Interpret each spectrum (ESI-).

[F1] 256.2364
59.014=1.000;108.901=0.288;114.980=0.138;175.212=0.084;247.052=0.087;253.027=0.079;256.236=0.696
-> Composition C16H31O2-; not identified further. What was isolated is the M+1 isotope of that ion. Confidence 0.91. Observed at 21.0 min. Energy setting: 35.

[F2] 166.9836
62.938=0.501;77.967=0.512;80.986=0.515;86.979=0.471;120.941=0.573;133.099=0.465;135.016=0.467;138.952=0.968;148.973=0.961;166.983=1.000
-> Reads as inorganic or metal-containing ion. Confidence 0.65. Observed at 21.0 min. Energy setting: 35.

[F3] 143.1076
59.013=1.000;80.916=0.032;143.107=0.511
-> Ion C8H15O2-, likely [M-H]- of C8H16O2; structure open. Confidence 0.79. Observed at 21.0 min. Energy setting: 35.
Peaks:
- 59.013 C2H3O2- (C6H12 lost)
- 143.107 precursor
Ranked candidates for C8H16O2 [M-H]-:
- 33% octanoate, CCCCCCCC(=O)O
- 4% Hexyl acetate, CCCCCCOC(C)=O
- 63% other

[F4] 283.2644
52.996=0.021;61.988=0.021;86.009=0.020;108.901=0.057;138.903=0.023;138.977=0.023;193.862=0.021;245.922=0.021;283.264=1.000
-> Ion formula probably C18H35O2-. Observed at 21.0 min. Energy setting: 35.

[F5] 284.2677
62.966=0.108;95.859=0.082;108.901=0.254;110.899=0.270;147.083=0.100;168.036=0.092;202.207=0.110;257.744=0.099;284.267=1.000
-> Ion formula probably C18H35O2-. What was isolated is the M+1 isotope of that ion. Observed at 21.0 min. Energy setting: 35.

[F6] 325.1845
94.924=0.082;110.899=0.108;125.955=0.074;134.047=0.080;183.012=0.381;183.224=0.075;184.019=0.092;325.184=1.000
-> Tentatively Dodecylbenzenesulfonic acid, CCCCCCCCCCCCc1ccc(S(=O)(=O)O)cc1 or a related isomer (C18H30O3S, [M-H]-). Confidence 0.56. Observed at 21.0 min. Energy setting: 35.
Peaks:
- 183.012 C8H7O3S-
- 184.019 C8H8O3S-•
- 325.184 precursor
Ranked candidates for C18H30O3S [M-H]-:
- 56% Dodecylbenzenesulfonic acid, CCCCCCCCCCCCc1ccc(S(=O)(=O)O)cc1
- 44% other

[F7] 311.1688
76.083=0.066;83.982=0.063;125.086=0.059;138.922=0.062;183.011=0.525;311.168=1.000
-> Ion C17H27O3S-, likely [M-H]- of C17H28O3S; structure open. Class: Benzene and substituted derivatives. This scan alone may not settle the call. Confidence 0.93. Observed at 21.0 min. Energy setting: 35.
Peaks:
- 183.011 C8H7O3S-
- 311.168 precursor
Ranked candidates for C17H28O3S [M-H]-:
- 12% 4-undecan-3-ylbenzenesulfonic acid, CCCCCCCCC(CC)c1ccc(S(=O)(=O)O)cc1
- 10% 4-undecan-6-ylbenzenesulfonic acid, CCCCCC(CCCCC)c1ccc(S(=O)(=O)O)cc1
- 6% C11-LAS, CCCCCCC(CCCC)c1ccc(S(=O)(=O)O)cc1
- 6% 4-undecan-2-ylbenzenesulfonic acid, CCCCCCCCCC(C)c1ccc(S(=O)(=O)O)cc1
- 66% other

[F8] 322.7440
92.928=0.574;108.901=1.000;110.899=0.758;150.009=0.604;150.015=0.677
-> Reads as inorganic or metal-containing ion. Confidence 0.80. Observed at 21.0 min. Energy setting: 35.

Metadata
Sample origin: Vibrio cholerae
MS platform: Thermo Fusion Orbitrap
Run details: material: bacterial cells; strain: N16961 background; method: hilic neg; factor: mutanat; sample source: Bacterial origin
Project: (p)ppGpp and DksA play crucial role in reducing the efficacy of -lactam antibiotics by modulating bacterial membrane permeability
